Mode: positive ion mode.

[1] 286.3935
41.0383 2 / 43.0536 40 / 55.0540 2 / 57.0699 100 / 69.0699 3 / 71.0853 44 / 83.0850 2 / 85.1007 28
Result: Small ions: 85.1007 C6H13+, 71.0853 C5H11+, 57.0699 C4H9+, 43.0536 C3H7+. It comes off at 4.9 min.

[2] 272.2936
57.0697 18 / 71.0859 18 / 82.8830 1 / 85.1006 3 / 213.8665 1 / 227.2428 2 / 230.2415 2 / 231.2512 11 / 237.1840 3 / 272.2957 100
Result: Ion formula C17H38NO+; adduct and structure open. A better scan would help confirm this. It comes off at 4.9 min.
Peaks: 57.0697 = C4H9+; 71.0859 = C5H11+; 85.1006 = C6H13+; 272.2957 = precursor

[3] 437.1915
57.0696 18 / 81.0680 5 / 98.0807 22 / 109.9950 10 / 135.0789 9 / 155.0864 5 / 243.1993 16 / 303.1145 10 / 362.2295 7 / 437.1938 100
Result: Best ion formula, uncertain: C24H30NaO6+. A better scan would help confirm this. It comes off at 5.0 min.

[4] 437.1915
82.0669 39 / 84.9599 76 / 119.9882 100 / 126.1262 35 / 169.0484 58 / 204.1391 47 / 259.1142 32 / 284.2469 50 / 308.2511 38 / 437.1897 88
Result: Best ion formula, uncertain: C24H30NaO6+. A better scan would help confirm this. Much of the strong signal is not assigned to this ion. It comes off at 5.1 min.

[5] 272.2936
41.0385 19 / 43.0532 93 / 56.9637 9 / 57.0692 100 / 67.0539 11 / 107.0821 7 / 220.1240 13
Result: Best ion formula, uncertain: C17H38NO+. It comes off at 5.2 min.
Peaks: 41.0385 = C3H5+; 43.0532 = C3H7+; 57.0692 = C4H9+; 67.0539 = C5H7+

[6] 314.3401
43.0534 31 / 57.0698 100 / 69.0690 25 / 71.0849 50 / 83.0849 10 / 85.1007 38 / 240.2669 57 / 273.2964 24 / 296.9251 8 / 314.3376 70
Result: Tentative formulas, best first: C20H44NO+, score 0.71. If right, neutral C20H43NO, [M+H]+. Assuming C20H44NO+: main product ions: 240.2669 C16H34N+, 85.1007 C6H13+, 83.0849 C6H11+, 71.0849 C5H11+, 69.0690 C5H9+, 57.0698 C4H9+, 43.0534 C3H7+. It comes off at 5.3 min.

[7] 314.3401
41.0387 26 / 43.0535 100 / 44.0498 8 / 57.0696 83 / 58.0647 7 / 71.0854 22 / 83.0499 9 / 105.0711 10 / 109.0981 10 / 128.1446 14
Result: Best ion formula, uncertain: C20H44NO+. A better scan would help confirm this. It comes off at 5.3 min.
Peaks: 41.0387 = C3H5+; 43.0535 = C3H7+; 44.0498 = C2H6N+; 57.0696 = C4H9+; 58.0647 = C3H8N+; 71.0854 = C5H11+

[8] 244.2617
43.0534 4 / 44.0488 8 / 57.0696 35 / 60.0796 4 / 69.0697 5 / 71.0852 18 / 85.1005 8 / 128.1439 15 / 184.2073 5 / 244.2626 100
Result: C15H34NO+; most likely C15H33NO as [M+H]+. No structure assigned. It comes off at 5.3 min.
Peaks: 43.0534 = C3H7+; 44.0488 = C2H6N+; 57.0696 = C4H9+; 60.0796 = C3H10N+; 69.0697 = C5H9+; 71.0852 = C5H11+; 85.1005 = C6H13+; 128.1439 = C8H18N+; 244.2626 = precursor

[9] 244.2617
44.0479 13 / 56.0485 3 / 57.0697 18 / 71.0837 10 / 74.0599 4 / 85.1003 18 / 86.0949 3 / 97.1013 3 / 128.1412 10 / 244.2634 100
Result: C15H34NO+; most likely C15H33NO as [M+H]+. No structure assigned. A better scan would help confirm this. It comes off at 5.3 min.
Peaks: 56.0485 = C3H6N+; 57.0697 = C4H9+; 74.0599 = C3H8NO+; 85.1003 = C6H13+; 97.1013 = C7H13+; 244.2634 = precursor

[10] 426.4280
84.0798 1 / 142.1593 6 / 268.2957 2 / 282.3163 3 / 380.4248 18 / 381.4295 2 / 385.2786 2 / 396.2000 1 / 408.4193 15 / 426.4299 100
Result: C27H56NO2+; most likely C27H55NO2 as [M+H]+. No structure assigned. Likely class: Carboxylic acids and derivatives. It comes off at 5.4 min.
Peaks: 84.0798 = C5H10N+; 142.1593 = C9H20N+; 282.3163 = C19H40N+; 380.4248 = C26H54N+ loss of CH2O2; 408.4193 = C27H54NO+ loss of H2O; 426.4299 = precursor

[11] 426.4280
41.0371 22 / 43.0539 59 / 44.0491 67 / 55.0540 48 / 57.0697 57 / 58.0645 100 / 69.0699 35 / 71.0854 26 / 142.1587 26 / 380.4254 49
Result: C27H56NO2+; most likely C27H55NO2 as [M+H]+. No structure assigned. It comes off at 5.5 min.
Peaks: 43.0539 = C3H7+; 44.0491 = C2H6N+; 55.0540 = C4H7+; 57.0697 = C4H9+; 58.0645 = C3H8N+; 69.0699 = C5H9+; 71.0854 = C5H11+; 142.1587 = C9H20N+; 380.4254 = C26H54N+ loss of CH2O2

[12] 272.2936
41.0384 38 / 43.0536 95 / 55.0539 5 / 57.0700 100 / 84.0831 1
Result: Best ion formula, uncertain: C17H38NO+. It comes off at 5.5 min.
Peaks: 41.0384 = C3H5+; 43.0536 = C3H7+; 55.0539 = C4H7+; 57.0700 = C4H9+

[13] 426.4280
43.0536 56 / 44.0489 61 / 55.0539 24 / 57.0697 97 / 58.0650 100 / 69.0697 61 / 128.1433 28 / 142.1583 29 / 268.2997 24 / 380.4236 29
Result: C27H56NO2+; most likely C27H55NO2 as [M+H]+. No structure assigned. It comes off at 5.6 min.
Peaks: 43.0536 = C3H7+; 44.0489 = C2H6N+; 55.0539 = C4H7+; 57.0697 = C4H9+; 58.0650 = C3H8N+; 69.0697 = C5H9+; 128.1433 = C8H18N+; 142.1583 = C9H20N+; 268.2997 = C18H38N+; 380.4236 = C26H54N+ loss of CH2O2

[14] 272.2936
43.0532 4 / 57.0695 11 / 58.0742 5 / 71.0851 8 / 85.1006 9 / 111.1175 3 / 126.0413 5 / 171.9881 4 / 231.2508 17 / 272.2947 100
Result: Best ion formula, uncertain: C17H38NO+. It comes off at 5.6 min.
Peaks: 43.0532 = C3H7+; 57.0695 = C4H9+; 71.0851 = C5H11+; 85.1006 = C6H13+; 111.1175 = C8H15+; 272.2947 = precursor

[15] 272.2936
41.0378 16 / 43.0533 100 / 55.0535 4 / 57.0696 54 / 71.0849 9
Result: Best ion formula, uncertain: C17H38NO+. It comes off at 5.9 min.
Peaks: 41.0378 = C3H5+; 43.0533 = C3H7+; 57.0696 = C4H9+; 71.0849 = C5H11+

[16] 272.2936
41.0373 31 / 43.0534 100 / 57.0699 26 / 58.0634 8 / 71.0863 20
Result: Best ion formula, uncertain: C17H38NO+. It comes off at 6.0 min.
Peaks: 43.0534 = C3H7+; 57.0699 = C4H9+; 71.0863 = C5H11+

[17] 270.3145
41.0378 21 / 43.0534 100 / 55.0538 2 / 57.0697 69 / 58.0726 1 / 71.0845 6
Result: Ion formula C18H40N+; adduct and structure open. Likely class: Organonitrogen compounds. A better scan would help confirm this. It comes off at 6.0 min.
Peaks: 41.0378 = C3H5+; 43.0534 = C3H7+; 57.0697 = C4H9+; 71.0845 = C5H11+

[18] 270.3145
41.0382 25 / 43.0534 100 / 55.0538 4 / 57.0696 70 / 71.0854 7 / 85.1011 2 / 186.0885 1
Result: Ion formula C18H40N+; adduct and structure open. A better scan would help confirm this. It comes off at 6.1 min.
Peaks: 41.0382 = C3H5+; 43.0534 = C3H7+; 55.0538 = C4H7+; 57.0696 = C4H9+; 71.0854 = C5H11+

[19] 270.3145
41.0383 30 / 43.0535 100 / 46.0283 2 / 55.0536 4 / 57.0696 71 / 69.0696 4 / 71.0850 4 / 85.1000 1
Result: Ion formula C18H40N+; adduct and structure open. Likely class: Organonitrogen compounds. A better scan would help confirm this. It comes off at 6.2 min.
Peaks: 41.0383 = C3H5+; 43.0535 = C3H7+; 57.0696 = C4H9+; 71.0850 = C5H11+

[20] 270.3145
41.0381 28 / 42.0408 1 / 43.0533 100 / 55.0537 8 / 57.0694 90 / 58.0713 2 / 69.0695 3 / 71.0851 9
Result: Ion formula C18H40N+; adduct and structure open. Likely class: Organonitrogen compounds. A better scan would help confirm this. It comes off at 6.2 min.
Peaks: 41.0381 = C3H5+; 43.0533 = C3H7+; 55.0537 = C4H7+; 57.0694 = C4H9+; 71.0851 = C5H11+

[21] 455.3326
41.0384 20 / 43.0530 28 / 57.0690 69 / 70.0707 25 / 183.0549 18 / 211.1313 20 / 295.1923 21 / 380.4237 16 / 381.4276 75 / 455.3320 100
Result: Small ions: 57.0690 C4H9+, 41.0384 C3H5+. It comes off at 6.2 min.

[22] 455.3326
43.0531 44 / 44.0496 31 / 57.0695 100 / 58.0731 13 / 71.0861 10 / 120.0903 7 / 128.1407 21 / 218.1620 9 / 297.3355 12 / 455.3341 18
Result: Small ions: 71.0861 C5H11+, 57.0695 C4H9+, 44.0496 C2H6N+, 43.0531 C3H7+. It comes off at 6.3 min.

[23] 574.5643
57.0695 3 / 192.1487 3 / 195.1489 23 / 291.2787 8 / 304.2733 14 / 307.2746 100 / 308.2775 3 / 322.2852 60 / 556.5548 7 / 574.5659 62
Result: Tentative formulas, best first: C37H72N3O+, score 0.20. It comes off at 6.4 min.

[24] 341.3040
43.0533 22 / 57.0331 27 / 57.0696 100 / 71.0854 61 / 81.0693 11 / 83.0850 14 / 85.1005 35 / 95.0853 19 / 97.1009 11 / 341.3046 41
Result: Likely the lipid MG 18:0 (C21H42O4, [M+H-H2O]+). It comes off at 6.4 min.
Peaks: 43.0533 = C3H7+; 57.0331 = C3H5O+; 57.0696 = C4H9+; 71.0854 = C5H11+; 81.0693 = C6H9+; 83.0850 = C6H11+; 85.1005 = C6H13+; 95.0853 = C7H11+; 97.1009 = C7H13+; 341.3046 = precursor

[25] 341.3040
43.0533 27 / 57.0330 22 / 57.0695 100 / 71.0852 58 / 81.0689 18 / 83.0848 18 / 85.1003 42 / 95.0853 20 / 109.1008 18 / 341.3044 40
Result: Likely the lipid MG 18:0 (C21H42O4, [M+H-H2O]+). It comes off at 6.4 min.
Peaks: 43.0533 = C3H7+; 57.0330 = C3H5O+; 57.0695 = C4H9+; 71.0852 = C5H11+; 81.0689 = C6H9+; 83.0848 = C6H11+; 85.1003 = C6H13+; 95.0853 = C7H11+; 109.1008 = C8H13+; 341.3044 = precursor

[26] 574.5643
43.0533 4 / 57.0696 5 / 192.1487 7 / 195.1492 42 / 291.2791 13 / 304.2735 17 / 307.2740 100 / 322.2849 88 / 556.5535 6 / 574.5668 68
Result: Small ions: 57.0696 C4H9+. Tentative formulas, best first: C37H72N3O+, score 0.17. It comes off at 6.5 min.

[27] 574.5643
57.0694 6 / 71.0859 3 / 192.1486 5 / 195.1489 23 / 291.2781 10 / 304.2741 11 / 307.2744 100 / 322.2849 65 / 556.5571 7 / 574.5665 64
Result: Small ions: 57.0694 C4H9+. Tentative formulas, best first: C37H72N3O+, score 0.34. It comes off at 6.6 min.

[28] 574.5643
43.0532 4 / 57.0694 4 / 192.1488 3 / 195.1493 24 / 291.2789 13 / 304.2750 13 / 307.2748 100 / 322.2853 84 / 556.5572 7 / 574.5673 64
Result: Tentative formulas, best first: C37H72N3O+, score 0.17. It comes off at 6.6 min.

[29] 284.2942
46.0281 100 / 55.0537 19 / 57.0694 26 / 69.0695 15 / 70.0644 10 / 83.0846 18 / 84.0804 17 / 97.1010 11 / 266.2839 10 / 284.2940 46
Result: Ion formula C18H38NO+; adduct and structure open. A better scan would help confirm this. It comes off at 6.8 min.
Possible structures for C18H37NO [M+H]+ (probability): Dodecanamide, N-hexyl-, CCCCCCCCCCCC(=O)NCCCCCC (0.30); N-hexadecylacetamide, CCCCCCCCCCCCCCCCNC(C)=O (0.03); something else (0.67)
Peaks: 46.0281 = CH4NO+; 55.0537 = C4H7+; 57.0694 = C4H9+; 69.0695 = C5H9+; 70.0644 = C4H8N+; 83.0846 = C6H11+; 84.0804 = C5H10N+; 97.1010 = C7H13+; 266.2839 = C18H36N+ loss of H2O; 284.2940 = precursor

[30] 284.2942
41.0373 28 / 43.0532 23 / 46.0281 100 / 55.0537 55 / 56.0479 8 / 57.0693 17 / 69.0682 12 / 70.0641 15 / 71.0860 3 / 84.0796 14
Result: C18H38NO+; most likely C18H37NO as [M+H]+. No structure assigned. A better scan would help confirm this. It comes off at 6.8 min.
Possible structures for C18H37NO [M+H]+ (probability): Dodecanamide, N-hexyl-, CCCCCCCCCCCC(=O)NCCCCCC (0.33); N-hexadecylacetamide, CCCCCCCCCCCCCCCCNC(C)=O (0.04); something else (0.63)
Peaks: 43.0532 = C3H7+; 46.0281 = CH4NO+; 55.0537 = C4H7+; 57.0693 = C4H9+; 70.0641 = C4H8N+; 84.0796 = C5H10N+

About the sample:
Sample origin: Phaeobacter piscinae
Mass spectrometer: 6540 Q-TOF LC/MS
Study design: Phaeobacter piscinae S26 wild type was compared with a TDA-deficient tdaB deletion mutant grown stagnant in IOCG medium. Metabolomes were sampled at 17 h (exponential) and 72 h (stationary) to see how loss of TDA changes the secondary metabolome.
Time: 17 h
Genome: PRJNA266107
Strain: S26
Project: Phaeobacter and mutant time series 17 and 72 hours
